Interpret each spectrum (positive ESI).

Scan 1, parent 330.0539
111.9856 15 C4H2NOS+
141.0116 14 C5H5N2OS+ (loss of C10H7NO3)
144.0443 100 C9H6NO+ (piece *C(=O)c1c[nH]c2ccccc12)
145.0474 7
187.0181 5
273.0318 5 C13H9N2O3S+ (loss of C2H3NO)
284.0486 10 C14H10N3O2S+ (loss of CH2O2)
330.0551 18 C15H12N3O4S+ precursor
Annotation?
Likely Indolokine A3, O=C(O)CNC(=O)c1csc(C(=O)c2c[nH]c3ccccc23)n1 (C15H11N3O4S, [M+H]+). Retention time: 6.6 min.
Candidates for C15H11N3O4S [M+H]+, with the chance of each: Indolokine A3, O=C(O)CNC(=O)c1csc(C(=O)c2c[nH]c3ccccc23)n1: 79%; none of these: 21%

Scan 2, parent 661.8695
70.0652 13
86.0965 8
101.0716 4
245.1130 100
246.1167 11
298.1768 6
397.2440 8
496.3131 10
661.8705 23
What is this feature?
Small ions: 86.0965 C5H12N+, 70.0652 C4H8N+. Retention time: 6.1 min.

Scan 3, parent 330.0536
111.9851 14 C4H2NOS+
141.0123 15 C5H5N2OS+ (loss of C10H7NO3)
144.0446 100 C9H6NO+ (piece *C(=O)c1c[nH]c2ccccc12)
145.0473 10
169.0066 4 C6H5N2O2S+ (loss of C9H7NO2)
187.0168 7
284.0486 9 C14H10N3O2S+ (loss of CH2O2)
330.0545 18 C15H12N3O4S+ precursor
Annotation?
Likely Indolokine A3, O=C(O)CNC(=O)c1csc(C(=O)c2c[nH]c3ccccc23)n1 (C15H11N3O4S, [M+H]+). Class: Carboxylic acids and derivatives. Retention time: 6.5 min.
Candidates for C15H11N3O4S [M+H]+, with the chance of each: Indolokine A3, O=C(O)CNC(=O)c1csc(C(=O)c2c[nH]c3ccccc23)n1: 79%; none of these: 21%

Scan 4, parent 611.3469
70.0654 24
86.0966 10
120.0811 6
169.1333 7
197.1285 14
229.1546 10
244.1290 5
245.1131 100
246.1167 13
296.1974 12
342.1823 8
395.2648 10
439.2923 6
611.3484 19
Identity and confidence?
Small ions: 120.0811 C8H10N+, 86.0966 C5H12N+, 70.0654 C4H8N+. Retention time: 6.1 min.

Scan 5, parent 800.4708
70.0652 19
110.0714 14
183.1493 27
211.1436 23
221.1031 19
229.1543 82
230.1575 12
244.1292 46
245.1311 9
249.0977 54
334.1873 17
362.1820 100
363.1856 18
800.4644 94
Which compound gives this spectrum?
Small ions: 70.0652 C4H8N+. Retention time: 6.3 min.

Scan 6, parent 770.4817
70.0658 21 C4H8N+
120.0806 23 C8H10N+
126.0553 13 C6H8NO2+
171.1487 15 C9H19N2O+
199.1442 30 C10H19N2O2+
217.1337 23 C13H17N2O+
229.1545 17 C11H21N2O3+
245.1284 31 C14H17N2O2+
279.1704 21 C15H23N2O3+
360.1925 19
376.2235 35
473.2762 88 C25H37N4O5+
474.2810 20
770.4793 100 C40H64N7O8+ precursor
Best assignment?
C40H64N7O8+; most likely C40H63N7O8 as [M+H]+. No structure assigned. Retention time: 6.6 min.
Candidates for C40H63N7O8 [M+H]+, with the chance of each: CC(C)CC(NC(=O)C(Cc1ccccc1)NC(=O)C1CCCN1C(=O)C1CCCN1C(=O)C(NC(=O)C(NC(=O)C(N)C(C)C)C(C)C)C(C)C)C(=O)O (in silico): 14%; none of these: 86%

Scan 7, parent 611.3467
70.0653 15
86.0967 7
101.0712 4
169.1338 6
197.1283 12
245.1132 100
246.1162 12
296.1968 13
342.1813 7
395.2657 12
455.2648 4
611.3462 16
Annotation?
Small ions: 86.0967 C5H12N+, 70.0653 C4H8N+. Retention time: 6.4 min.

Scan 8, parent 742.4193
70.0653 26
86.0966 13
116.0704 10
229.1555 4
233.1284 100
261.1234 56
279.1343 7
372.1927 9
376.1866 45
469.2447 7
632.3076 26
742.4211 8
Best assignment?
Small ions: 116.0704 C5H10NO2+, 86.0966 C5H12N+, 70.0653 C4H8N+. Retention time: 6.5 min.

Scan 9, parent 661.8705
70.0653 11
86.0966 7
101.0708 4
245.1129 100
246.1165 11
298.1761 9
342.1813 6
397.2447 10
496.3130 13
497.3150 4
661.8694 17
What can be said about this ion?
Small ions: 86.0966 C5H12N+, 70.0653 C4H8N+. Retention time: 6.3 min.

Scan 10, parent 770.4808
70.0656 24 C4H8N+
120.0811 22 C8H10N+
171.1490 18 C9H19N2O+
197.1284 16 C10H17N2O2+
199.1444 36 C10H19N2O2+
217.1342 26 C13H17N2O+
244.1293 19
245.1287 40 C14H17N2O2+
279.1703 19 C15H23N2O3+
360.1926 20
376.2232 42
473.2762 99 C25H37N4O5+
474.2805 24
770.4802 100 C40H64N7O8+ precursor
Annotation?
C40H64N7O8+; most likely C40H63N7O8 as [M+H]+. No structure assigned. Retention time: 6.4 min.
Candidates for C40H63N7O8 [M+H]+, with the chance of each: CC(C)CC(NC(=O)C(Cc1ccccc1)NC(=O)C1CCCN1C(=O)C1CCCN1C(=O)C(NC(=O)C(NC(=O)C(N)C(C)C)C(C)C)C(C)C)C(=O)O (in silico): 14%; none of these: 86%

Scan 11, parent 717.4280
70.0654 25 C4H8N+
110.0718 17 C5H8N3+
166.0610 89 C7H8N3O2+
183.1489 27 C10H19N2O+
211.1444 18 C11H19N2O2+
229.1548 100 C11H21N2O3+
251.1301 12 C15H15N4+
251.1501 24
261.1346 13
279.1452 65
280.1481 10
326.2068 10
376.1981 14
717.4261 69 C35H57N8O8+ precursor
Identity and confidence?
C35H57N8O8+; most likely C35H56N8O8 as [M+H]+. No structure assigned. Retention time: 6.3 min.

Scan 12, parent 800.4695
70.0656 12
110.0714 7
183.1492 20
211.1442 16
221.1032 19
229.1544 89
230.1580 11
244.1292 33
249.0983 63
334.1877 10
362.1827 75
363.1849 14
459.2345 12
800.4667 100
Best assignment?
Small ions: 70.0656 C4H8N+. Retention time: 6.2 min.

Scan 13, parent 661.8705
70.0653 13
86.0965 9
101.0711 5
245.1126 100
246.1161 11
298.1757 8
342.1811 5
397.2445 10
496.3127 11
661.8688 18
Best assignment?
Small ions: 101.0711 C4H9N2O+, 86.0965 C5H12N+, 70.0653 C4H8N+. Retention time: 6.3 min.

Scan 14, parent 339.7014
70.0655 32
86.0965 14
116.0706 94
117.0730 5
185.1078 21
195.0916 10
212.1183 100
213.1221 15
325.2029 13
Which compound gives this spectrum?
Small ions: 116.0706 C5H10NO2+, 86.0965 C5H12N+, 70.0655 C4H8N+. Retention time: 6.4 min.

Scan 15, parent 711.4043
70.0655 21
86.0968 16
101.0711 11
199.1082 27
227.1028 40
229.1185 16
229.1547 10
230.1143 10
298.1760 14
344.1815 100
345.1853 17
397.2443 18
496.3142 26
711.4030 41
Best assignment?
Small ions: 101.0711 C4H9N2O+, 86.0968 C5H12N+, 70.0655 C4H8N+. Retention time: 6.5 min.

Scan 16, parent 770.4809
70.0654 23 C4H8N+
120.0810 21 C8H10N+
171.1489 17 C9H19N2O+
195.1131 13 C10H15N2O2+
199.1443 29 C10H19N2O2+
217.1334 20 C13H17N2O+
244.1293 26
245.1287 36 C14H17N2O2+
279.1702 18 C15H23N2O3+
360.1921 20
376.2235 41
473.2767 97 C25H37N4O5+
474.2805 29
770.4813 100 C40H64N7O8+ precursor
Identity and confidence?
C40H64N7O8+; most likely C40H63N7O8 as [M+H]+. No structure assigned. Retention time: 6.4 min.
Candidates for C40H63N7O8 [M+H]+, with the chance of each: CC(C)CC(NC(=O)C(Cc1ccccc1)NC(=O)C1CCCN1C(=O)C1CCCN1C(=O)C(NC(=O)C(NC(=O)C(N)C(C)C)C(C)C)C(C)C)C(=O)O (in silico): 14%; none of these: 86%

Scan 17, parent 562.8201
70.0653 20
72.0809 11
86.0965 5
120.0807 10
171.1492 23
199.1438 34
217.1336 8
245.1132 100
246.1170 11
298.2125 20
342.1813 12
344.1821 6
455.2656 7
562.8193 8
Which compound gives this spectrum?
Small ions: 120.0807 C8H10N+, 72.0809 C4H10N+, 70.0653 C4H8N+. Retention time: 6.1 min.

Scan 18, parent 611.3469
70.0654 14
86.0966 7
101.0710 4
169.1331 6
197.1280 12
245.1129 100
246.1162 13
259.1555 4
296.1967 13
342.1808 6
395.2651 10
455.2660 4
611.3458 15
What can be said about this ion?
Small ions: 86.0966 C5H12N+, 70.0654 C4H8N+. Retention time: 6.3 min.

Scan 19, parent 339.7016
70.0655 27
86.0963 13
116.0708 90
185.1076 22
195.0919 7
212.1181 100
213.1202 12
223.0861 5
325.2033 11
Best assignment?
Small ions: 116.0708 C5H10NO2+, 86.0963 C5H12N+, 70.0655 C4H8N+. Retention time: 6.4 min.

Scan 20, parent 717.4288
70.0654 25 C4H8N+
110.0712 12 C5H8N3+
166.0611 74 C7H8N3O2+
183.1490 34 C10H19N2O+
211.1439 24 C11H19N2O2+
229.1546 100 C11H21N2O3+
230.1589 12
251.1507 16 C12H19N4O2+
261.1347 14
279.1452 54
326.2073 13
363.1657 13
376.1975 14
717.4270 96 C35H57N8O8+ precursor
Best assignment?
C35H57N8O8+; most likely C35H56N8O8 as [M+H]+. No structure assigned. Retention time: 6.3 min.

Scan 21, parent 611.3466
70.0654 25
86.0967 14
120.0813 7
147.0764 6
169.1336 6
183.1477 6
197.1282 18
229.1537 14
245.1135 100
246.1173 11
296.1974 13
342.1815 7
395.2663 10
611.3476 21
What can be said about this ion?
Small ions: 147.0764 C5H11N2O3+, 120.0813 C8H10N+, 86.0967 C5H12N+, 70.0654 C4H8N+. Retention time: 6.1 min.

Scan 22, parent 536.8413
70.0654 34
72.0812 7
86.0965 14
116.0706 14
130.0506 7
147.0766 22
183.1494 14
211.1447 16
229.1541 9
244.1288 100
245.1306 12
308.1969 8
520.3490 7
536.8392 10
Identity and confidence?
Small ions: 130.0506 C5H8NO3+, 116.0706 C5H10NO2+, 86.0965 C5H12N+, 72.0812 C4H10N+, 70.0654 C4H8N+. Retention time: 6.2 min.

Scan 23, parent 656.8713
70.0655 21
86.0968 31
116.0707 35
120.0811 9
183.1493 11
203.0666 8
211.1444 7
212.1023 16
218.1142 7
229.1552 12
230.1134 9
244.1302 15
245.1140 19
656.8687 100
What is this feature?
Small ions: 120.0811 C8H10N+, 116.0707 C5H10NO2+, 86.0968 C5H12N+, 70.0655 C4H8N+. Retention time: 6.2 min.

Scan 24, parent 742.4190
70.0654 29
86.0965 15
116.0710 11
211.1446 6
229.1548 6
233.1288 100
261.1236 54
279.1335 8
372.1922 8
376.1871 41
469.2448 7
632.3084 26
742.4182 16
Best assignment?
Small ions: 116.0710 C5H10NO2+, 86.0965 C5H12N+, 70.0654 C4H8N+. Retention time: 6.5 min.

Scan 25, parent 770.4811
70.0655 31 C4H8N+
120.0810 26 C8H10N+
171.1491 21 C9H19N2O+
199.1441 36 C10H19N2O2+
217.1333 29 C13H17N2O+
230.1132 16 C9H16N3O4+
244.1294 27
245.1288 39 C14H17N2O2+
279.1705 20 C15H23N2O3+
360.1920 23
376.2231 44
473.2766 100 C25H37N4O5+
474.2791 28
770.4807 81 C40H64N7O8+ precursor
What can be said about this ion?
C40H64N7O8+; most likely C40H63N7O8 as [M+H]+. No structure assigned. Retention time: 6.4 min.
Candidates for C40H63N7O8 [M+H]+, with the chance of each: CC(C)CC(NC(=O)C(Cc1ccccc1)NC(=O)C1CCCN1C(=O)C1CCCN1C(=O)C(NC(=O)C(NC(=O)C(N)C(C)C)C(C)C)C(C)C)C(=O)O (in silico): 14%; none of these: 86%

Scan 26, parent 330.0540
111.9854 16 C4H2NOS+
141.0120 16 C5H5N2OS+ (loss of C10H7NO3)
144.0444 100 C9H6NO+ (piece *C(=O)c1c[nH]c2ccccc12)
145.0479 10
255.0205 4
273.0337 8 C13H9N2O3S+ (loss of C2H3NO)
284.0501 10 C14H10N3O2S+ (loss of CH2O2)
330.0542 17 C15H12N3O4S+ precursor
Best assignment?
Likely Indolokine A3, O=C(O)CNC(=O)c1csc(C(=O)c2c[nH]c3ccccc23)n1 (C15H11N3O4S, [M+H]+). Retention time: 6.6 min.
Candidates for C15H11N3O4S [M+H]+, with the chance of each: Indolokine A3, O=C(O)CNC(=O)c1csc(C(=O)c2c[nH]c3ccccc23)n1: 79%; none of these: 21%

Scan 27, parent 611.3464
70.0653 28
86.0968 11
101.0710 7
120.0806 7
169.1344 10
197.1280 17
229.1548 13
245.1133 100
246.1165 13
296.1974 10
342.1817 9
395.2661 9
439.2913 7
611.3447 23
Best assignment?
Small ions: 169.1344 C9H17N2O+, 120.0806 C8H10N+, 101.0710 C4H9N2O+, 86.0968 C5H12N+, 70.0653 C4H8N+. Retention time: 6.1 min.

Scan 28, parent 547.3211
70.0655 6 C4H8N+
112.0399 7 C5H6NO2+
115.0387 5 C5H7O3+
127.1114 8 C8H15O+
130.0497 33 C5H8NO3+
148.0605 17 C5H10NO4+
150.0759 11 C5H12NO4+
274.1646 100 C13H24NO5+
275.1680 11
276.1800 16 C13H26NO5+
Which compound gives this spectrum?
Ion formula probably C26H47N2O10+. Retention time: 6.6 min.

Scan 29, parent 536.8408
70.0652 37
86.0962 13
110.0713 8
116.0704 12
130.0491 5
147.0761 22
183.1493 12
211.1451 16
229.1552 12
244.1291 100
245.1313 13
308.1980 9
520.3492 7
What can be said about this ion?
Small ions: 147.0761 C5H11N2O3+, 130.0491 C5H8NO3+, 116.0704 C5H10NO2+, 86.0962 C5H12N+, 70.0652 C4H8N+. Retention time: 6.1 min.

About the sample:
Sample origin: Burkholderia
MS platform: impact
Time: 48 h
Strain: Burkholderia cenocepacia K56-2
Extract: solid-phase extraction
Medium: LB
Study: Burkholderia trimethoprim LB
Tags: Burkholderia, Trimethoprim
